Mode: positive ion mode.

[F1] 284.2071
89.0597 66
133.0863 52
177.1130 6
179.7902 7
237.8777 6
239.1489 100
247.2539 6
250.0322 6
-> [M+NH4]+ of C12H26O6; best candidate, uncertain: 3,6,9,12,15-Pentaoxaheptadecan-1-ol, CCOCCOCCOCCOCCOCCO. Class: Organooxygen compounds. (p = 0.53). Elutes at 3.5 min.
Annotated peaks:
89.0597 = C4H9O2+
133.0863 = C6H13O3+
239.1489 = C10H23O6+ (C2H7N lost)
Candidates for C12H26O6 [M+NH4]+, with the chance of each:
3,6,9,12,15-Pentaoxaheptadecan-1-ol, CCOCCOCCOCCOCCOCCO 53%
other 47%

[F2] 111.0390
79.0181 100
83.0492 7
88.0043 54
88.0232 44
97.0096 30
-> Unknown. Elutes at 3.7 min.

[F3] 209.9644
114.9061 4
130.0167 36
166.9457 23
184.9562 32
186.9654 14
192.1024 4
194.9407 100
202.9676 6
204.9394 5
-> Likely inorganic or metal-containing ion. (p = 0.80). Elutes at 3.8 min.

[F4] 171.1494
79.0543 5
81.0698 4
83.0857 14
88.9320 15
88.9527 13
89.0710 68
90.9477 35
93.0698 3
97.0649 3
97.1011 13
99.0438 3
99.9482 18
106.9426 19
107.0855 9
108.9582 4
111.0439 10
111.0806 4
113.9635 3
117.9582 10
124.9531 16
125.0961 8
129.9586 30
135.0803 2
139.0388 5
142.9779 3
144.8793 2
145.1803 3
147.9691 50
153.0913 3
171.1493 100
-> Best ion formula, uncertain: C9H19N2O+. A better scan would help confirm this. Some main peaks are unassigned, so the spectrum may be mixed. Elutes at 4.4 min.

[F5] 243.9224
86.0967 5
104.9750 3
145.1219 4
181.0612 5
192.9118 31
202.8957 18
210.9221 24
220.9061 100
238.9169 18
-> Likely inorganic or metal-containing ion. (p = 0.80). Elutes at 5.3 min.

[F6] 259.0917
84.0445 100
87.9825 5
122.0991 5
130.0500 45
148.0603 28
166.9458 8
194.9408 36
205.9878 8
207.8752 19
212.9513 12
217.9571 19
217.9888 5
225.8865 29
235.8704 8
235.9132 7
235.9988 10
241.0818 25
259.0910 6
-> Ion C10H15N2O6+, likely [M+H]+ of C10H14N2O6; structure open. Class: Carboxylic acids and derivatives. (p = 0.73). Elutes at 5.4 min.
Annotated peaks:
84.0445 = C4H6NO+
130.0500 = C5H8NO3+
148.0603 = C5H10NO4+
241.0818 = C10H13N2O5+ (H2O lost)
259.0910 = precursor
Candidates, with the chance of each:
PyroGlu-Glu, O=C(O)CCC(NC(=O)C1CCC(=O)N1)C(=O)O as [M+H]+ 13%
.gamma.-Glutamyl-L-glutamic Acid, NC(CCC(=O)NC(CCC(=O)O)C(=O)O)C(=O)O as [M+H-H2O]+ 10%
other 77%

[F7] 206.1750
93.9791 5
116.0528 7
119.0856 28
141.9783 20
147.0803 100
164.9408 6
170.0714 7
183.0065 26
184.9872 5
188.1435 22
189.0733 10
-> Best ion formula, uncertain: C10H24NO3+. Elutes at 6.1 min.

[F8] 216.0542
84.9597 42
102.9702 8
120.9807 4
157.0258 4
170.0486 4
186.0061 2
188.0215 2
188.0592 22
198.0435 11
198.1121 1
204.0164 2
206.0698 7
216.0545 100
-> Reads as calcium adduct ion (CaC8H13N2ONa+). (p = 0.62). Elutes at 6.2 min.

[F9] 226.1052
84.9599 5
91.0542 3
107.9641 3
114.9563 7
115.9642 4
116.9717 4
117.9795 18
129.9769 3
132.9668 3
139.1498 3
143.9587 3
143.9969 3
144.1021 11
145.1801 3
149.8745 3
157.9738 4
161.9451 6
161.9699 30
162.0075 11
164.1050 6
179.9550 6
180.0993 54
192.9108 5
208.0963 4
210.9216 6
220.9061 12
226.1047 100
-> Best ion formula, uncertain: C9H17NNaO4+. Elutes at 6.5 min.

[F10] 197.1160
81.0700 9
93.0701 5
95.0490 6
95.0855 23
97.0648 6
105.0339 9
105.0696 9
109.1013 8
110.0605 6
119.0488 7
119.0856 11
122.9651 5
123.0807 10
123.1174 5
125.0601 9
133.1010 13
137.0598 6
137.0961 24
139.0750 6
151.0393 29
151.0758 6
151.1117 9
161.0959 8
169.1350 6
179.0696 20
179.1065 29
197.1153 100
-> Mass differences fit H2O to 179.1065, CH2O2 to 151.1117, C2H4O2 to 137.0961, CH2O2 + H2O to 133.1010. Small ions: 151.0758 C9H11O2+, 137.0961 C9H13O+, 133.1010 C10H13+, 125.0601 C7H9O2+, 123.1174 C9H15+, 123.0807 C8H11O+, 119.0856 C9H11+, 109.1013 C8H13+, 105.0696 C8H9+, 97.0648 C6H9O+, 95.0855 C7H11+, 93.0701 C7H9+, 81.0700 C6H9+. Elutes at 6.7 min.

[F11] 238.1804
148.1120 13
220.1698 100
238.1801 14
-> Ion C14H24NO2+, likely [M+H]+ of C14H23NO2; structure open. (p = 0.89). Elutes at 6.8 min.
Annotated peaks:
148.1120 = C10H14N+ (C4H10O2 lost)
220.1698 = C14H22NO+ (H2O lost)
238.1801 = precursor

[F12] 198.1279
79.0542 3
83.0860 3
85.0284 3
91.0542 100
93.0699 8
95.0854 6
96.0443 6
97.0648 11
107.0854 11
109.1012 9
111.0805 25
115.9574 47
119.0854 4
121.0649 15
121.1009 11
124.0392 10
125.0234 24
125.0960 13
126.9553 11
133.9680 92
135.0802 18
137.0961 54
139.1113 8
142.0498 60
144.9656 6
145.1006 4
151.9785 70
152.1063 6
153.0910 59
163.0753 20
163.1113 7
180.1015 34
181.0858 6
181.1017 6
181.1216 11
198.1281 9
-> Best ion formula, uncertain: C14H16N+. Some main peaks are unassigned, so the spectrum may be mixed. Elutes at 6.8 min.

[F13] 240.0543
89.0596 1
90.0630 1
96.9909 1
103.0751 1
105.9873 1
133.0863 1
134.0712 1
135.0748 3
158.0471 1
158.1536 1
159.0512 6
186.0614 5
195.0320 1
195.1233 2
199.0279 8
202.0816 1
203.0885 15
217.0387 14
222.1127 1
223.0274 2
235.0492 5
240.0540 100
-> Mass differences fit NH3 to 223.0274. Small ions: 134.0712 C7H8N3+, 89.0596 C4H9O2+. Elutes at 6.8 min.

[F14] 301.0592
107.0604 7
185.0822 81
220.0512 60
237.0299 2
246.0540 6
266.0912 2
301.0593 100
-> Small ions: 107.0604 C6H7N2+. Tentative formulas, best first: C13H10ClN6O+ (96% of fragment height). Elutes at 6.9 min.

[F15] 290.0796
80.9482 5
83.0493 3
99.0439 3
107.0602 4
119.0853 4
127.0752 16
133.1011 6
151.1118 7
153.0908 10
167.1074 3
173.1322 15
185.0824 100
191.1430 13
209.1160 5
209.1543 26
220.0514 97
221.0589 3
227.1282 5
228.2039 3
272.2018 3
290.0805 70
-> Small ions: 151.1118 C10H15O+, 133.1011 C10H13+. Elutes at 6.9 min.

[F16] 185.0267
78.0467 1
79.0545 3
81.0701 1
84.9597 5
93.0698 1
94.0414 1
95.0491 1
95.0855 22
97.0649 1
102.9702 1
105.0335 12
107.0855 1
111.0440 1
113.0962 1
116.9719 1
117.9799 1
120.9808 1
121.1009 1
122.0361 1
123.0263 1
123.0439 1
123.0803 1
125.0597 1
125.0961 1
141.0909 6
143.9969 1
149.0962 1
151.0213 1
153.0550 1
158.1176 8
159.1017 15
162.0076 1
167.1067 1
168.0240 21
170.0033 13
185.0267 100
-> Small ions: 79.0545 C6H7+. Elutes at 6.9 min.
